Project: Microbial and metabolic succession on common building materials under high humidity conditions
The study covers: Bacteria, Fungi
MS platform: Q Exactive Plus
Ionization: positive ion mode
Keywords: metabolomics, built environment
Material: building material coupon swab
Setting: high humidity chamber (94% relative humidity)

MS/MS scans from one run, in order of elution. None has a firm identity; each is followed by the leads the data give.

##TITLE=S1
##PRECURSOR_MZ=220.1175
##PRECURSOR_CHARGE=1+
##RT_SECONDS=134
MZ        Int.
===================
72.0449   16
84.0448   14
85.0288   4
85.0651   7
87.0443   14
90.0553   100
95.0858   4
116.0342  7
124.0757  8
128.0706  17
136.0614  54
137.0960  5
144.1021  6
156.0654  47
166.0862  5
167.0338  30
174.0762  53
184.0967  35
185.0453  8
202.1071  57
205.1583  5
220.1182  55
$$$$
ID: [M+H]+ of C9H17NO5, probably pantothenic acid, CC(C)(CO)C(O)C(=O)NCCC(=O)O. Estimated probability 0.78.
Structure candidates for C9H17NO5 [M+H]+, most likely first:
pantothenic acid, CC(C)(CO)C(O)C(=O)NCCC(=O)O (78%)
CC(C)(CO)C(O)C(=O)OCCC(N)=O (3%)
not listed (19%)
Fragment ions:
220.1182 precursor
202.1071 C9H16NO4+ (H2O lost)
184.0967 C9H14NO3+ (2 H2O lost)
174.0762 C7H12NO4+ (C2H6O lost)
166.0862 C9H12NO2+ (3 H2O lost)
156.0654 C7H10NO3+ (C2H8O2 lost)
144.1021 C7H14NO2+ (C2H4O3 lost)
128.0706 C6H10NO2+ (C3H8O3 lost)
124.0757 C7H10NO+ (C2H8O4 lost)
116.0342 C4H6NO3+ (C5H12O2 lost)
95.0858 C7H11+ (C2H7NO5 lost)
90.0553 C3H8NO2+ (C6H10O3 lost)
87.0443 C4H7O2+ (C5H11NO3 lost)
85.0651 C5H9O+ (C4H9NO4 lost)
85.0288 C4H5O2+ (C5H13NO3 lost)
84.0448 C4H6NO+ (C5H12O4 lost)
72.0449 C3H6NO+ (C6H12O4 lost)

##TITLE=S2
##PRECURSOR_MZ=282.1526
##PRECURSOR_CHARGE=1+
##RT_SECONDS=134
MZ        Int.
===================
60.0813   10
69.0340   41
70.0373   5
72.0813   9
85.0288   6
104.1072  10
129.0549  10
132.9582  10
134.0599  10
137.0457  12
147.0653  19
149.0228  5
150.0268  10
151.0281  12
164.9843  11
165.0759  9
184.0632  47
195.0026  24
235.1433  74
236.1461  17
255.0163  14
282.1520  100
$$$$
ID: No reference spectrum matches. No confident formula. By mass alone: 104.1072 C5H14NO+, 85.0288 C4H5O2+, 72.0813 C4H10N+, 69.0340 C4H5O+, 60.0813 C3H10N+.

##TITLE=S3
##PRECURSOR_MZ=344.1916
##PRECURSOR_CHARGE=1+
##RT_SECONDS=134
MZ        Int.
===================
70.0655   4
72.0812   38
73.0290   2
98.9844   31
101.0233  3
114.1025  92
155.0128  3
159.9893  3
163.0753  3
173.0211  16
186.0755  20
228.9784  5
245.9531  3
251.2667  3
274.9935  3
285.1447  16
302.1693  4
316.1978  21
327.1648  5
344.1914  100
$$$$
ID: Ion C14H26N5O5+, likely [M+H]+ of C14H25N5O5; structure open. Estimated probability 0.84.
Structure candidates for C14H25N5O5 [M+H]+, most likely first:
CC(C)C(NC(=O)C1OC1C(=O)O)C(=O)NCCCCNC(=N)N (in silico) (17%)
not listed (83%)
Fragment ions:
344.1914 precursor
327.1648 C14H23N4O5+ (NH3 lost)
316.1978 C13H26N5O4+ (CO lost)
285.1447 C13H21N2O5+ (CH5N3 lost)
186.0755 C8H12NO4+ (C6H14N4O lost)
114.1025 C5H12N3+
72.0812 C4H10N+
70.0655 C4H8N+

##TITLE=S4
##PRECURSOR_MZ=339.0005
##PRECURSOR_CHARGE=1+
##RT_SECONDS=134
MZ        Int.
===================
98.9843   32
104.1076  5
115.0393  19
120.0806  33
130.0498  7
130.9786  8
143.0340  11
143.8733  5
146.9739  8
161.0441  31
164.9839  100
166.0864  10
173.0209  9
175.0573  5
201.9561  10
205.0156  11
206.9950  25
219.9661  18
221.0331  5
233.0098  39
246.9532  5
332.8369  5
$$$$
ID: Reads as iron adduct ion (FeC9H15O10+). A better scan would help confirm this. Estimated probability 0.87.

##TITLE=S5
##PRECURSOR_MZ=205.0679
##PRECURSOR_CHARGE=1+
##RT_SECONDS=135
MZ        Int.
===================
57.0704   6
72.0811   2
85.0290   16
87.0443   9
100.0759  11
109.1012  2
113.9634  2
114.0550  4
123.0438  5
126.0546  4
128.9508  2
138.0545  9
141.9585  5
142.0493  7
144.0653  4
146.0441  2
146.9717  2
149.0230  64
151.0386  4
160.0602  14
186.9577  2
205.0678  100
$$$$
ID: Ion formula probably C6H14NaO6+.

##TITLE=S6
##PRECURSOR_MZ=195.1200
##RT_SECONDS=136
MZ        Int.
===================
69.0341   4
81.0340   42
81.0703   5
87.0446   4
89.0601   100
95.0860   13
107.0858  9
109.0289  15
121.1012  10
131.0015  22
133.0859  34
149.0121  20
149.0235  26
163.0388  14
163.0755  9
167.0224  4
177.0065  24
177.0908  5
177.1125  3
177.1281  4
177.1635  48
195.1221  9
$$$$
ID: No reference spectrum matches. No confident formula. By mass alone: 121.1012 C9H13+, 107.0858 C8H11+, 95.0860 C7H11+, 81.0703 C6H9+.

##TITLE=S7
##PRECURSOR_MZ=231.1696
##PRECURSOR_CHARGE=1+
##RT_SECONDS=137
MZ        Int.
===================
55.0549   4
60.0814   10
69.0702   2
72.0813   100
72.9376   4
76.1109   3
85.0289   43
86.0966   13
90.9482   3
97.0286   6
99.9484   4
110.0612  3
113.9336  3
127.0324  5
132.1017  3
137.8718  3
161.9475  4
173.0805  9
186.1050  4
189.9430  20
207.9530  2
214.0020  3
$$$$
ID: Ion C11H23N2O3+, likely [M+H]+ of C11H22N2O3; structure open. Class: Carboxylic acids and derivatives. Estimated probability 0.95.
Structure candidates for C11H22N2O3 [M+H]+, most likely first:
Valylleucine, CC(C)CC(NC(=O)C(N)C(C)C)C(=O)O (7%)
ValylIsoleucine, CCC(C)C(NC(=O)C(N)C(C)C)C(=O)O (7%)
not listed (86%)
Fragment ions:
97.0286 C5H5O2+ (C6H18N2O lost)
86.0966 C5H12N+ (C6H11NO3 lost)
85.0289 C4H5O2+ (C7H18N2O lost)
72.0813 C4H10N+ (C7H13NO3 lost)
60.0814 C3H10N+ (C8H13NO3 lost)
55.0549 C4H7+ (C7H16N2O3 lost)

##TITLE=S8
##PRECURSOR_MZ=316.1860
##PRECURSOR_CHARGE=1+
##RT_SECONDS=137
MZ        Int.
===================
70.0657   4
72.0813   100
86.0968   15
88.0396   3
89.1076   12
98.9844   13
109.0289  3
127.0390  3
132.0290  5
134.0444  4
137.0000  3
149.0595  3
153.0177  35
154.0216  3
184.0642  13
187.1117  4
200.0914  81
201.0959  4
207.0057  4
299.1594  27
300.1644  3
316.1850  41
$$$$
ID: Ion formula probably C14H26N3O5+. Class: Carboxylic acids and derivatives. Estimated probability 0.66.
Structure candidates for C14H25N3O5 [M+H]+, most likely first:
CCC(C)C(NC(=O)C1OC1C(=O)O)C(=O)NCCCCN (10%)
CC(C)CC(NC(=O)C1OC1C(=O)O)C(=O)NCCCCN (8%)
not listed (82%)
Fragment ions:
316.1850 precursor
299.1594 C14H23N2O5+ (NH3 lost)
200.0914 C9H14NO4+ (C5H12N2O lost)
187.1117 C13H15O+ (CH11N3O4 lost)
153.0177 C7H5O4+ (C7H21N3O lost)
132.0290 C4H6NO4+ (C10H20N2O lost)
89.1076 C4H13N2+
86.0968 C5H12N+
72.0813 C4H10N+
70.0657 C4H8N+

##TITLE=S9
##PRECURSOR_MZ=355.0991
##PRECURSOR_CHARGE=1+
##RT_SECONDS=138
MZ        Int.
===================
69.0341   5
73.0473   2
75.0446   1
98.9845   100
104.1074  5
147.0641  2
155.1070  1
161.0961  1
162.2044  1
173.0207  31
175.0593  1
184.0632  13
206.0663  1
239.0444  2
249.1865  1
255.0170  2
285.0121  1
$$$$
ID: Ion formula probably C9H24O12P+. This ion alone may not settle the call. Estimated probability 0.55.
Fragment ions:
173.0207 C3H10O6P+ (C6H14O6 lost)
98.9845 H4O4P+
69.0341 C4H5O+

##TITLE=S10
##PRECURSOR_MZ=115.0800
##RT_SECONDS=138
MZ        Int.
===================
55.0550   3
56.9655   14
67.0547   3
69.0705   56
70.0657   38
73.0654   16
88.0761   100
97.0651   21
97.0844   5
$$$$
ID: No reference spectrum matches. No confident formula.

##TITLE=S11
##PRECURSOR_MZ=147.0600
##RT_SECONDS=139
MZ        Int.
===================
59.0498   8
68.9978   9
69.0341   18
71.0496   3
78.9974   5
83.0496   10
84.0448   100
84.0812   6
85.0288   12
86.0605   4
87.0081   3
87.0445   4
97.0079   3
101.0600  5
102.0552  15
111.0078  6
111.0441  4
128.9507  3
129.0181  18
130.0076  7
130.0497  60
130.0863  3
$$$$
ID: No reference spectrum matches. No confident formula. By mass alone: 84.0812 C5H10N+, 84.0448 C4H6NO+, 83.0496 C5H7O+, 69.0341 C4H5O+, 59.0498 C3H7O+. Often a marker: 84.0448 (glutamate or glutamine fragment); isomers are possible.

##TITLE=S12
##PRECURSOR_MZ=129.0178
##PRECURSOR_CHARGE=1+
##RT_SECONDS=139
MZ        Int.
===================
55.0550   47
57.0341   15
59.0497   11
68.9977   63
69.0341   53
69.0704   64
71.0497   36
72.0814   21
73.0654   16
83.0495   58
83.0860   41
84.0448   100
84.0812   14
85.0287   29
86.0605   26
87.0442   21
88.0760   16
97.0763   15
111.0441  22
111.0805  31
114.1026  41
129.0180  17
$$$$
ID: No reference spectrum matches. No confident formula. Mass differences fit CO2 to 85.0287, C2H4O2 to 68.9977. By mass alone: 85.0287 C4H5O2+, 69.0341 C4H5O+, 57.0341 C3H5O+.

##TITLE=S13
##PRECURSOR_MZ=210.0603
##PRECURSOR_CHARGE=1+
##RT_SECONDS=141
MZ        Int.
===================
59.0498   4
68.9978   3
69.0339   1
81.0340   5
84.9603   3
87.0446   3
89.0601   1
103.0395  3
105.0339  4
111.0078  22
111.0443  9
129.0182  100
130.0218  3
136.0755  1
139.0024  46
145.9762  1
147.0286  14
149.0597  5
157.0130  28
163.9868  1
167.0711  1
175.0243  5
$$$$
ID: [M+NH4]+ of C6H8O7, probably Citric acid, O=C(O)CC(O)(CC(=O)O)C(=O)O. Class: Carboxylic acids and derivatives. Estimated probability 0.82.
Structure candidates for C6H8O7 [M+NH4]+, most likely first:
Citric acid, O=C(O)CC(O)(CC(=O)O)C(=O)O (82%)
not listed (18%)
Fragment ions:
175.0243 C6H7O6+ (H2O + NH3 lost)
157.0130 C6H5O5+ (2 H2O + NH3 lost)
147.0286 C5H7O5+ (CH5NO2 lost)
129.0182 C5H5O4+ (CH7NO3 lost)
111.0078 C5H3O3+ (CH9NO4 lost)
81.0340 C5H5O+ (CH7NO6 lost)

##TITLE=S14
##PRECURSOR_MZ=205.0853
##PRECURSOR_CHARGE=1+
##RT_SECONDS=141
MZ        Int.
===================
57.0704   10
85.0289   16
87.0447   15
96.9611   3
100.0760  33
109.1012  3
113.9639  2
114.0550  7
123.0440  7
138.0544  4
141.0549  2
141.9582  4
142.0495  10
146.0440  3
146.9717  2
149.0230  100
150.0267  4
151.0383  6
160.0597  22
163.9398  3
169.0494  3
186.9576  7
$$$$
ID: Ion formula C12H13O3+; adduct and structure open. A better scan would help confirm this. Estimated probability 0.96.
Structure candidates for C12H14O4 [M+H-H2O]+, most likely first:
Monobutyl phthalate, CCCCOC(=O)c1ccccc1C(=O)O (10%)
Diethyl phthalate, CCOC(=O)c1ccccc1C(=O)OCC (6%)
not listed (84%)
Fragment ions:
151.0383 C8H7O3+ (C4H6 lost)
149.0230 C8H5O3+ (C4H8 lost)
123.0440 C7H7O2+ (C5H6O lost)
87.0447 C4H7O2+ (C8H6O lost)
85.0289 C4H5O2+ (C8H8O lost)
57.0704 C4H9+ (C8H4O3 lost)

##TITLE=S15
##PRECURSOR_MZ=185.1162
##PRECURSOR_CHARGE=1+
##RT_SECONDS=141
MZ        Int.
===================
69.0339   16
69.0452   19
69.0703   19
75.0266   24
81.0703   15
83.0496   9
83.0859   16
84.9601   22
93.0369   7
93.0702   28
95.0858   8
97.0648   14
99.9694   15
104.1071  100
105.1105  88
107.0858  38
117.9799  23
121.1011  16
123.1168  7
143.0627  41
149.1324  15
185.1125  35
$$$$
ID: Ion formula C10H17O3+; adduct and structure open. A better scan would help confirm this. Some main peaks are unassigned, so the spectrum may be mixed.

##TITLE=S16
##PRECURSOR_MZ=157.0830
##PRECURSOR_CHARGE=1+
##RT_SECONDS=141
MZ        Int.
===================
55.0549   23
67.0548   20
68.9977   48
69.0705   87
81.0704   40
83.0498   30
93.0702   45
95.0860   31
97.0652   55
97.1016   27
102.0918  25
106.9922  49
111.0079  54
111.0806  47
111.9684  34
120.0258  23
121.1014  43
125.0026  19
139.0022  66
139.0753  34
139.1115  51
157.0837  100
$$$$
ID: Ion formula probably C6H14NaO3+. A better scan would help confirm this. Some main peaks are unassigned, so the spectrum may be mixed.

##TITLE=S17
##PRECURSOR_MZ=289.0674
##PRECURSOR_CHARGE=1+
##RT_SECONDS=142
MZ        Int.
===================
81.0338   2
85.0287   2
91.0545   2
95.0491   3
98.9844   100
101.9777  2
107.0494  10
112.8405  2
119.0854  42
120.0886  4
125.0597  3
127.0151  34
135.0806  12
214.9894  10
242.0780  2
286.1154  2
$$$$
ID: Ion C8H18O9P+, likely [M+H]+ of C8H17O9P; structure open. Estimated probability 0.81.
Structure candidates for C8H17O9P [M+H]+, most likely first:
ethyl (2,3,4,5,6-pentahydroxycyclohexyl) hydrogen phosphate, CCOP(=O)(O)OC1C(O)C(O)C(O)C(O)C1O (46%)
not listed (54%)
Fragment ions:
127.0151 C2H8O4P+ (C6H10O5 lost)
107.0494 C7H7O+ (CH11O8P lost)
98.9844 H4O4P+ (C8H14O5 lost)

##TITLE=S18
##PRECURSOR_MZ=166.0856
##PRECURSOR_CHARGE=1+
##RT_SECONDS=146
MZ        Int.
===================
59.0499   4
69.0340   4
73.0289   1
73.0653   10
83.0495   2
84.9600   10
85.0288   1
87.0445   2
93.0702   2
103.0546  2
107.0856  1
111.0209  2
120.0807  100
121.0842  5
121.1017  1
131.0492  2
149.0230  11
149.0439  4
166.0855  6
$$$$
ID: [M+H]+ of C9H11NO2, probably Phenylalanine, NC(Cc1ccccc1)C(=O)O. Estimated probability 0.86.
Structure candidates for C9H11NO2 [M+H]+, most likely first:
Phenylalanine, NC(Cc1ccccc1)C(=O)O (86%)
not listed (14%)
Fragment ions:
166.0855 precursor
120.0807 C8H10N+ phenylalanine immonium
73.0653 C4H9O+ (C5H3NO lost)
69.0340 C4H5O+ (C5H7NO lost)

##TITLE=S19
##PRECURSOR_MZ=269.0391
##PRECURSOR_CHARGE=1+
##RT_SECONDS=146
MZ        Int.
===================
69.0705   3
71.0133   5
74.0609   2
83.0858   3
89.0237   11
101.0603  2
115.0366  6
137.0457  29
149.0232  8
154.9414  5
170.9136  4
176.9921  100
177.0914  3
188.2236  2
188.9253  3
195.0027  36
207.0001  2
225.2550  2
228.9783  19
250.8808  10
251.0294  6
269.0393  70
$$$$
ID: Tentatively glycero-3-phospho-(1'-glycerol), O=P(O)(OCC(O)CO)OCC(O)CO (C6H15O8P, [M+Na]+). Estimated probability 0.52.
Structure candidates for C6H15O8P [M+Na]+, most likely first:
glycero-3-phospho-(1'-glycerol), O=P(O)(OCC(O)CO)OCC(O)CO (52%)
bis(1,3-dihydroxypropan-2-yl) hydrogen phosphate, O=P(O)(OC(CO)CO)OC(CO)CO (8%)
not listed (40%)
Fragment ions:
269.0393 precursor
251.0294 C6H13NaO7P+ (H2O lost)
195.0027 C3H9NaO6P+ (C3H6O2 lost)
176.9921 C3H7NaO5P+ (C3H8O3 lost)
115.0366 C3H8NaO3+ (C3H7O5P lost)
89.0237 C3H5O3+ (C3H10NaO5P lost)
71.0133 C3H3O2+ (C3H12NaO6P lost)

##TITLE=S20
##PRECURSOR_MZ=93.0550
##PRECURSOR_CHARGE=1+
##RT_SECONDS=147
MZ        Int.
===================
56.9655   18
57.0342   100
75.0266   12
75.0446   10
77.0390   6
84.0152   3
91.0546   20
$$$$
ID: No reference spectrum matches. No confident formula. Mass differences fit H2O to 75.0446, 2 H2O to 57.0342. By mass alone: 75.0446 C3H7O2+.

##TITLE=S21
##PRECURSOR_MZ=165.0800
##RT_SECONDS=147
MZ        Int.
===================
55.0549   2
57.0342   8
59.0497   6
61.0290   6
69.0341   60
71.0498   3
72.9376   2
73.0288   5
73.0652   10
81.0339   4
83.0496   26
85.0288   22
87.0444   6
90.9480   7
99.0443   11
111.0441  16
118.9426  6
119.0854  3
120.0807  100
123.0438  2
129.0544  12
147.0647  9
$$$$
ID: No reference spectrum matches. No confident formula. By mass alone: 120.0807 C8H10N+, 111.0441 C6H7O2+, 99.0443 C5H7O2+, 73.0652 C4H9O+, 59.0497 C3H7O+, 57.0342 C3H5O+. Often a marker: 120.0807 (phenylalanine immonium); isomers are possible.

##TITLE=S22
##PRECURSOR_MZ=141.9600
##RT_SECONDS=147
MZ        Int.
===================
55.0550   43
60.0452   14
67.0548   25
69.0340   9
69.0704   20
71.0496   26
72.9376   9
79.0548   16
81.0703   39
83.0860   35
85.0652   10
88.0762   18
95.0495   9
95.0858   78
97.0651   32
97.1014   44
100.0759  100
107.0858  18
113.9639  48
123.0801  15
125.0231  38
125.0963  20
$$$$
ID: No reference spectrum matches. No confident formula.
